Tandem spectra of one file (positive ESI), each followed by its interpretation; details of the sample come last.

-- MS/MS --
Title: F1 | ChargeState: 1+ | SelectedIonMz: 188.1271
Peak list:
170.1166 | 100 C9H16NO2+ loss of H2O
125.0954 | 36 C8H13O+ loss of CH5NO2
107.0849 | 24 C8H11+ loss of CH7NO3
153.0901 | 23 C9H13O2+ loss of H2O + NH3
142.1219 | 23 C8H16NO+ loss of CH2O2
135.0797 | 22 C9H11O+ loss of 2 H2O + NH3
97.1007 | 20 C7H13+ loss of C2H5NO3
83.0850 | 11 C6H11+ loss of C3H7NO3
124.1115 | 11 C8H14N+ loss of CH2O2 + H2O
152.1061 | 6 C9H14NO+ loss of 2 H2O
93.0693 | 5 C7H9+ loss of C2H9NO3
67.0540 | 5 C5H7+ loss of C4H11NO3
79.0537 | 4 C6H7+ loss of C3H11NO3
171.1008 | 4 C9H15O3+ loss of NH3
55.0542 | 3
109.1004 | 3
171.1199 | 3
165.9808 | 3
86.0597 | 3
69.0332 | 2
164.9814 | 2
84.0439 | 2
128.0698 | 2
111.0798 | 2
Call: Tentatively 9-amino-9-oxononanoic acid, NC(=O)CCCCCCCC(=O)O (C9H17NO3, [M+H]+). Likely class: Fatty Acyls. Retention time: 3.8 min.
Possible structures for C9H17NO3 [M+H]+ (probability): 9-amino-9-oxononanoic acid, NC(=O)CCCCCCCC(=O)O (0.52); 8-amino-7-oxononanoic acid, CC(N)C(=O)CCCCCC(=O)O (0.07); 8-amino-2-methyl-8-oxooctanoic acid, CC(CCCCCC(N)=O)C(=O)O (0.05); something else (0.36)

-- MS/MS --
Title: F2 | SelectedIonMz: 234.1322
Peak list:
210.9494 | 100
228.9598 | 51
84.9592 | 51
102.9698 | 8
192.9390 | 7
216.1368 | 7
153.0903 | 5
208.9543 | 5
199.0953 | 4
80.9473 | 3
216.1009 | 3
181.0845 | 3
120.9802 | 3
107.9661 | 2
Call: Composition C10H20NO5+; not identified further. A better scan would help confirm this. Much of the strong signal is not assigned to this ion. Retention time: 3.6 min.

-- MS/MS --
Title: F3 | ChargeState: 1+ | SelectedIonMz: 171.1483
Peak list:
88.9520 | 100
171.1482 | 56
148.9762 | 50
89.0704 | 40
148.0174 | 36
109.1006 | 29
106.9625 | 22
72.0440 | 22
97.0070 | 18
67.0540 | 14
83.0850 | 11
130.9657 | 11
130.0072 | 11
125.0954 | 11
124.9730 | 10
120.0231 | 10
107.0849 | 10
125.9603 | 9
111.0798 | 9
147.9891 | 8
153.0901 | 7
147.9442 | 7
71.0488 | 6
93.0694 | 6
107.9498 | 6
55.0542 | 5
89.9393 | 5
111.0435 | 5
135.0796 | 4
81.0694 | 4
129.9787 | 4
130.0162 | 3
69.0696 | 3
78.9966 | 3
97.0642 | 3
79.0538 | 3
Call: Ion C9H19N2O+, likely [M+H]+ of C9H18N2O; structure open. Much of the strong signal is not assigned to this ion. Retention time: 4.0 min.

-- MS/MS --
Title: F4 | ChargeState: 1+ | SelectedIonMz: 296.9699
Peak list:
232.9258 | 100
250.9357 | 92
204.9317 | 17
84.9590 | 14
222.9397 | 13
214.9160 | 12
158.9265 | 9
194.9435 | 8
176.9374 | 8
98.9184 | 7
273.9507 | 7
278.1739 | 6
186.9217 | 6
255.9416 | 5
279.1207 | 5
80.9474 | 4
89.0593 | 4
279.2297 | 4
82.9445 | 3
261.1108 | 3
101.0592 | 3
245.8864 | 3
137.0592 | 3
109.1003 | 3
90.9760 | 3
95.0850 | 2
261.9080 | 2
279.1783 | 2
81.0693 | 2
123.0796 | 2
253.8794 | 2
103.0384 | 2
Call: Reads as inorganic or metal-containing ion. Retention time: 4.0 min.

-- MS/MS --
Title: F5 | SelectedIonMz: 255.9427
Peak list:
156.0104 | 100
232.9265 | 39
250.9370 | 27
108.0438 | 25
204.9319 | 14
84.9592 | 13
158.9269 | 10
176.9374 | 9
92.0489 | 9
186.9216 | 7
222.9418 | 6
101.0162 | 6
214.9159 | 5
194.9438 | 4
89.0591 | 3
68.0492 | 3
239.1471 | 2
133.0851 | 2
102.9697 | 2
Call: No confident formula. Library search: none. Retention time: 3.7 min.

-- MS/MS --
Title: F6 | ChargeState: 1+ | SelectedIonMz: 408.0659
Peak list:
408.0659 | 100 C17H18N3O5S2+ (precursor)
156.0104 | 87 C6H6NO2S+
235.0521 | 65 C11H11N2O2S+ loss of C6H7NO3S
253.0626 | 47 C11H13N2O3S+ loss of C6H5NO2S
108.0438 | 37 C6H6NO+
101.0163 | 17 C3H5N2S+
92.0489 | 16 C6H6N+
256.0195 | 11 C9H10N3O2S2+ loss of C8H8O3
252.0547 | 11 C11H12N2O3S+•
68.0492 | 4 C4H6N+
153.0537 | 4 C8H9O3+
140.0154 | 3
125.0591 | 2
80.9475 | 2
Call: Ion formula probably C17H18N3O5S2+. Likely class: Benzene and substituted derivatives. Retention time: 3.7 min.

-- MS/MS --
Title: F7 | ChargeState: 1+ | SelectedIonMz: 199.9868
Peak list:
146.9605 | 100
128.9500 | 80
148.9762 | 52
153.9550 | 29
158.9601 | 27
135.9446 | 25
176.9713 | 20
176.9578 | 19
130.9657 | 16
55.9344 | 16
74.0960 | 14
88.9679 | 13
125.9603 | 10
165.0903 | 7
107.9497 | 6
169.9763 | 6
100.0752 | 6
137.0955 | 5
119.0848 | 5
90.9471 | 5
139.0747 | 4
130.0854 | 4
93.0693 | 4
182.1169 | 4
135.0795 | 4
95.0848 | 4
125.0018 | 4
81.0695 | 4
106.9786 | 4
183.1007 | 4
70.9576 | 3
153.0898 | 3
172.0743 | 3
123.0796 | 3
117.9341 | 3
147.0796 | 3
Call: Reads as inorganic or metal-containing ion. Retention time: 3.7 min.

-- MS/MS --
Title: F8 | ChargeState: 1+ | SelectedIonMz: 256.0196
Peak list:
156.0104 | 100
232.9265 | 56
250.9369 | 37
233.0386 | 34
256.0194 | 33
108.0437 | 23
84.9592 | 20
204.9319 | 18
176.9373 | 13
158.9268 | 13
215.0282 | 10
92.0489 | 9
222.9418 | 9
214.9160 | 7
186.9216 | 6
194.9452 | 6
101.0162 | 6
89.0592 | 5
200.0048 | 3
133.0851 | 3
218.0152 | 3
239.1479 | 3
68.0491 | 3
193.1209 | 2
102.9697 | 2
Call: Tentatively Sulfathiazole, Nc1ccc(S(=O)(=O)Nc2nccs2)cc1 (C9H9N3O2S2, [M+H]+). Much of the strong signal is not assigned to this ion. Retention time: 3.8 min.

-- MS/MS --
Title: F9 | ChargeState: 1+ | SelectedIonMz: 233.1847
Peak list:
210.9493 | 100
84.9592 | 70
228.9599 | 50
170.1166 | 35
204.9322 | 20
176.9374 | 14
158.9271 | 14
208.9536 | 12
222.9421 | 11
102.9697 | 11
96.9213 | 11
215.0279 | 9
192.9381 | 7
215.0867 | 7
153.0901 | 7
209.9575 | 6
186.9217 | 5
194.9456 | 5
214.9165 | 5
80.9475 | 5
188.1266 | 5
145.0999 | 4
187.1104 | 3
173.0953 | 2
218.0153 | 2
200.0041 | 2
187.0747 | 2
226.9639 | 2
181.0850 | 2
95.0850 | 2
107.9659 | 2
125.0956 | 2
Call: Ion formula probably C11H25N2O3+. A better scan would help confirm this. Much of the strong signal is not assigned to this ion. Retention time: 3.8 min.

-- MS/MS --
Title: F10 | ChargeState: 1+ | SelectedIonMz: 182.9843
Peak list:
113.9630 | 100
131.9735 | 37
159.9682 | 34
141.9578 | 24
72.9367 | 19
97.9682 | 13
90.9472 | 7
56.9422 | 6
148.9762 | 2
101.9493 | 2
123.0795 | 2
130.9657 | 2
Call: Reads as inorganic or metal-containing ion. Retention time: 4.0 min.

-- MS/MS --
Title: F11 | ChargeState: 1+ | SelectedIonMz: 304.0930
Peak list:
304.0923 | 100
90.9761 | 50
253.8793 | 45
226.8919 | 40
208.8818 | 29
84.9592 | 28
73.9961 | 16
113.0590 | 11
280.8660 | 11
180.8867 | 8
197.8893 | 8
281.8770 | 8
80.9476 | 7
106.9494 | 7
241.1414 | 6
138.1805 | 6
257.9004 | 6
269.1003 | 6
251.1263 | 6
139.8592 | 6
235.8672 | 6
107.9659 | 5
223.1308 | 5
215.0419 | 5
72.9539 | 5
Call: Ion formula probably C14H19KNO4+. This ion alone may not settle the call. Retention time: 3.8 min.

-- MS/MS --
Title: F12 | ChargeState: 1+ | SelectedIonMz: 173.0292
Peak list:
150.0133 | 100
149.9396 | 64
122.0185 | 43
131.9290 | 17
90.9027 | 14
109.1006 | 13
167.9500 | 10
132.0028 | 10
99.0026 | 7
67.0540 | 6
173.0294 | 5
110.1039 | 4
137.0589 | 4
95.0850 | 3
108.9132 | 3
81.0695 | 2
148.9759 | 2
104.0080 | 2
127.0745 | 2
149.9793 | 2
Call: Reads as inorganic or metal-containing ion. A better scan would help confirm this. Retention time: 3.7 min.

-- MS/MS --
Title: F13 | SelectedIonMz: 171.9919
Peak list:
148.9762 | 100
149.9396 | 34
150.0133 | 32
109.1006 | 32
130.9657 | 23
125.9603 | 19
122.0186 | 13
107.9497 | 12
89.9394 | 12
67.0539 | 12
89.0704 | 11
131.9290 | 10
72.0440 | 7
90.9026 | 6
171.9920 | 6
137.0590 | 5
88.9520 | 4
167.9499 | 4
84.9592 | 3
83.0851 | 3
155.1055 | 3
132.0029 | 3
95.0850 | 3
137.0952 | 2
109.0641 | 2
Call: Reads as inorganic or metal-containing ion. Retention time: 3.6 min.

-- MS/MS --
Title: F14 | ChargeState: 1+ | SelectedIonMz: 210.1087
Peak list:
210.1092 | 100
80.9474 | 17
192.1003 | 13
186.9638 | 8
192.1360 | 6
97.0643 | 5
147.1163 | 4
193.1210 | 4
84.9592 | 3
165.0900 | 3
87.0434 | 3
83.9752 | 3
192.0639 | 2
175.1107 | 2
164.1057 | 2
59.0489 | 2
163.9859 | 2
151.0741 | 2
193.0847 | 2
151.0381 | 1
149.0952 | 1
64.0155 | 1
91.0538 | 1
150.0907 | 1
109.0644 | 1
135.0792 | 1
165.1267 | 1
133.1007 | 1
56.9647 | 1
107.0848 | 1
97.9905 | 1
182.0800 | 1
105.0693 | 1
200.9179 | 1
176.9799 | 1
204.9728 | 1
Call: Ion formula probably C9H17NNaO3+. This ion alone may not settle the call. Retention time: 3.8 min.

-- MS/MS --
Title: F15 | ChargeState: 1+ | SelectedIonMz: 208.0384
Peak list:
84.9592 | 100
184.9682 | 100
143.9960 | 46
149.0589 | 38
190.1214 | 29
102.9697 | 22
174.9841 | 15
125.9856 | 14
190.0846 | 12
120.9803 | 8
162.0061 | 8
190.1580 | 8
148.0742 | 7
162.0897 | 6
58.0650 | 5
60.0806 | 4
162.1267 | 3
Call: Reads as calcium adduct ion (CaC7H10N3O2+). Retention time: 3.9 min.

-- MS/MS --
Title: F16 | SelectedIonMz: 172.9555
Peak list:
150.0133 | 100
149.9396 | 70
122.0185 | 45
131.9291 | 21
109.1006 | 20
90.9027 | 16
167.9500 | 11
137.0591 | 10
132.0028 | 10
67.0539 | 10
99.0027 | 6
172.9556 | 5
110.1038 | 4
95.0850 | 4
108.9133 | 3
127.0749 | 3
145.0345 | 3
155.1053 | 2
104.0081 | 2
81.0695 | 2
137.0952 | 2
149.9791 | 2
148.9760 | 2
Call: Reads as iron adduct ion (FeC4H6N2Cl+). Retention time: 3.7 min.

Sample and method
Sample: run type: pooled QC; method: laboratory 30
Study: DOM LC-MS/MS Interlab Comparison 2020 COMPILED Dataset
